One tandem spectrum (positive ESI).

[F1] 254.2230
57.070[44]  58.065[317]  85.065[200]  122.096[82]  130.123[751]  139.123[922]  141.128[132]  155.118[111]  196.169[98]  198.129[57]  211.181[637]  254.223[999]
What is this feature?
Formula candidates: C14H28N3O+ 0.83. The first would be C14H27N3O as [M+H]+. Under C14H28N3O+: peaks explained: 211.181 C12H23N2O+, 196.169 C12H22NO+, 155.118 C8H15N2O+, 139.123 C8H15N2+, 130.123 C7H16NO+, 122.096 C8H12N+, 85.065 C5H9O+, 58.065 C3H8N+, 57.070 C4H9+.
